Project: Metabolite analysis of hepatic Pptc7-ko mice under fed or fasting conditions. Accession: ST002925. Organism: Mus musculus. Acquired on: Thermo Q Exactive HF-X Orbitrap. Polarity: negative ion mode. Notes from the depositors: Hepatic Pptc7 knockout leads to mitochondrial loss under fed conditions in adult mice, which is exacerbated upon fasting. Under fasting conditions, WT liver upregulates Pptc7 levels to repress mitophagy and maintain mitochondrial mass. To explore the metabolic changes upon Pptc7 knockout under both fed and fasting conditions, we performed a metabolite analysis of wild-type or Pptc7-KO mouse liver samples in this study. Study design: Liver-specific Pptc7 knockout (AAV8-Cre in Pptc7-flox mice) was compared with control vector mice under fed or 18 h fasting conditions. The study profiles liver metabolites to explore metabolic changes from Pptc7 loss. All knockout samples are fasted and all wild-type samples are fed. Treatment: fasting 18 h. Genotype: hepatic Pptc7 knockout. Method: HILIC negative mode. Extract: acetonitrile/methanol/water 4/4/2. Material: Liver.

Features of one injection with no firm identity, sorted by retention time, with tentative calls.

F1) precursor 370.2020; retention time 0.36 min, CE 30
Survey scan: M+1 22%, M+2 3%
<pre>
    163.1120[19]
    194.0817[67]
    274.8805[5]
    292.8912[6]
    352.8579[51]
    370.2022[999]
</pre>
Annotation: Assigned ions: 194.0817 C10H12NO3-, 163.1120 C11H15O-. Tentative composition C22H28NO4-. Confidence 0.90.

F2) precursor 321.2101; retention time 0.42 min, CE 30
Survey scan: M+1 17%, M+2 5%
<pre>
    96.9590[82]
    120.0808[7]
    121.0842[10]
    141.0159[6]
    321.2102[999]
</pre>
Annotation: Likely formula C16H34O4S ([M-H]-, ion C16H33O4S-). Class: Organic sulfuric acids and derivatives. Confidence 0.77.

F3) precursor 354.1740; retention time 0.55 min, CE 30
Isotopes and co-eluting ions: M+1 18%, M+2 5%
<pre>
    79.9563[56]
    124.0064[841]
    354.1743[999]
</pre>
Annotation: Candidate ion formulas, none certain: C18H28NO4S- (score 0.86, explains 87%). The first would be C18H29NO4S as [M-H]-. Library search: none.
